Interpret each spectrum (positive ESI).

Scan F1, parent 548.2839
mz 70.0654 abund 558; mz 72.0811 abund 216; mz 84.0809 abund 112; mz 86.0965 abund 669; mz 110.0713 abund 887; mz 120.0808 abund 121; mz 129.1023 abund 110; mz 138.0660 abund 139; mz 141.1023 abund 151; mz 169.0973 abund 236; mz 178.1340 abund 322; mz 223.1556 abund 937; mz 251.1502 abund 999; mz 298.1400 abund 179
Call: Fragments with one fitting formula: 169.0973 C8H13N2O2+, 141.1023 C7H13N2O+, 138.0660 C6H8N3O+, 129.1023 C6H13N2O+, 120.0808 C8H10N+, 110.0713 C5H8N3+, 86.0965 C5H12N+, 84.0809 C5H10N+, 72.0811 C4H10N+, 70.0654 C4H8N+. Possible markers: 110.0713 (histidine immonium), 86.0965 (leucine or isoleucine immonium), 70.0654 (proline immonium). tR 171 s.

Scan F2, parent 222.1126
mz 57.0341 abund 37; mz 58.0656 abund 285 C3H8N+ loss of C9H8O3; mz 84.0810 abund 37; mz 86.0966 abund 21; mz 90.0550 abund 549 C3H8NO2+ loss of C9H8O; mz 91.0542 abund 253 C7H7+ loss of C5H9NO3; mz 104.0706 abund 280 C4H10NO2+ loss of C8H6O; mz 105.0699 abund 498 C8H9+ loss of C4H7NO3; mz 120.0808 abund 999 C8H10N+ loss of C4H6O3; mz 149.0236 abund 52 C8H5O3+ loss of C4H11N; mz 166.0863 abund 352 C9H12NO2+ loss of C3H4O; mz 176.1069 abund 116 C11H14NO+ loss of CH2O2; mz 204.0657 abund 131; mz 222.1111 abund 88 C12H16NO3+ (precursor)
Call: Tentatively 3-phenyl-2-(propanoylamino)propanoic acid, CCC(=O)NC(Cc1ccccc1)C(=O)O or a related isomer (C12H15NO3, [M+H]+). tR 186 s.
Possible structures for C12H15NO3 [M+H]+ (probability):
- 0.26 3-phenyl-2-(propanoylamino)propanoic acid, CCC(=O)NC(Cc1ccccc1)C(=O)O
- 0.74 none of these

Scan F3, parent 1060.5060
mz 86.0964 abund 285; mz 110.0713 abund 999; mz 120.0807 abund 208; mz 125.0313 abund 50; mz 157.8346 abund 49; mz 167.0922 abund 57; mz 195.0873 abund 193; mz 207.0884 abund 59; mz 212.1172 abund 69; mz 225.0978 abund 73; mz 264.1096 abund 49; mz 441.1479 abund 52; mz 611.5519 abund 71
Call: Fragments with one fitting formula: 120.0807 C8H10N+, 110.0713 C5H8N3+, 86.0964 C5H12N+. Possible markers: 120.0807 (phenylalanine immonium), 110.0713 (histidine immonium), 86.0964 (leucine or isoleucine immonium). tR 168 s.

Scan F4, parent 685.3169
mz 70.0655 abund 999 C4H8N+; mz 72.0810 abund 422 C4H10N+; mz 84.0809 abund 474 C5H10N+; mz 86.0965 abund 778 C5H12N+; mz 110.0712 abund 426; mz 120.0809 abund 203 C8H10N+; mz 129.1023 abund 570 C6H13N2O+; mz 136.0755 abund 88 C8H10NO+; mz 156.0770 abund 223; mz 187.1072 abund 74 C8H15N2O3+; mz 229.1548 abund 79 C11H21N2O3+; mz 413.1798 abund 76 C20H29O9+; mz 556.2812 abund 75; mz 685.3163 abund 381 C32H49N2O14+ (precursor)
Call: Ion formula probably C32H49N2O14+. This ion alone may not settle the call. tR 173 s.

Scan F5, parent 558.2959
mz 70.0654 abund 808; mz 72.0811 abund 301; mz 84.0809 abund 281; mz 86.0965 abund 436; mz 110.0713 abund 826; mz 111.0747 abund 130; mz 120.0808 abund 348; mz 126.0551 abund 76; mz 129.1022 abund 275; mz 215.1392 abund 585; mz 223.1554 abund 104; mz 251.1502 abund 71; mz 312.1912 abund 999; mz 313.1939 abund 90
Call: Tentative formulas, best first: C33H40N3O5+ (87% of fragment height). Fragments with one fitting formula: 129.1022 C6H13N2O+, 126.0551 C6H8NO2+, 120.0808 C8H10N+, 110.0713 C5H8N3+, 86.0965 C5H12N+, 84.0809 C5H10N+, 72.0811 C4H10N+, 70.0654 C4H8N+. Possible markers: 120.0808 (phenylalanine immonium), 110.0713 (histidine immonium), 86.0965 (leucine or isoleucine immonium). tR 174 s.

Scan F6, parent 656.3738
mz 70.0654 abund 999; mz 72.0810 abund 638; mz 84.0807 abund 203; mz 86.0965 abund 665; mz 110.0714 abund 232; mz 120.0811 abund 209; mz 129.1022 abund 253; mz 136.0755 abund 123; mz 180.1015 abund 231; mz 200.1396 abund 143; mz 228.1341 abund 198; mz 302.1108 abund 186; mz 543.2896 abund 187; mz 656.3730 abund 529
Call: Tentative formulas, best first: C32H54N3O11+ (100% of fragment height). Fragments with one fitting formula: 136.0755 C8H10NO+, 129.1022 C6H13N2O+, 120.0811 C8H10N+, 110.0714 C5H8N3+, 86.0965 C5H12N+, 84.0807 C5H10N+, 72.0810 C4H10N+, 70.0654 C4H8N+. Possible markers: 120.0811 (phenylalanine immonium), 110.0714 (histidine immonium), 86.0965 (leucine or isoleucine immonium). tR 194 s.

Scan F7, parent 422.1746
mz 70.0654 abund 41 C4H8N+; mz 72.0811 abund 22; mz 84.0809 abund 30; mz 86.0965 abund 58 C5H12N+; mz 120.0807 abund 43 C8H10N+; mz 122.0600 abund 121 C7H8NO+; mz 129.1022 abund 17; mz 166.0863 abund 39; mz 171.1130 abund 23; mz 173.1285 abund 18; mz 180.1019 abund 999 C10H14NO2+; mz 181.1053 abund 60; mz 301.1541 abund 492 C17H21N2O3+ loss of C3H7NO2S; mz 302.1571 abund 50
Call: Ion formula probably C20H28N3O5S+. tR 191 s.

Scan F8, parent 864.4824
mz 70.0654 abund 113 C4H8N+; mz 72.0810 abund 49 C4H10N+; mz 84.0809 abund 477 C5H10N+; mz 86.0965 abund 537 C5H12N+; mz 120.0808 abund 136 C8H10N+; mz 129.1022 abund 999 C6H13N2O+; mz 131.0815 abund 62 C5H11N2O2+; mz 159.0767 abund 106 C6H11N2O3+; mz 173.1286 abund 53 C8H17N2O2+; mz 201.1234 abund 49 C9H17N2O3+; mz 209.0923 abund 57 C10H13N2O3+; mz 226.1189 abund 216 C10H16N3O3+; mz 244.1292 abund 138 C10H18N3O4+; mz 254.1505 abund 62 C12H20N3O3+
Call: Ion formula probably C40H66N9O12+. tR 189 s.

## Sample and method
Source: Homo sapiens
MS platform: Q Exactive
Preparation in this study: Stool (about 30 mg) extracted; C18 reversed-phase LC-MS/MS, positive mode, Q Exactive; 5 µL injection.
Study design: Human stool samples from people with inflammatory bowel disease were analysed by untargeted LC-MS/MS in positive mode. The set includes solvent blanks, washes, standard mixes and a QC.
Clinical group: inflammatory bowel disease
Method: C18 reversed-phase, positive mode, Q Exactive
Material: feces
Dataset: SEED - Hyperbaric
MassIVE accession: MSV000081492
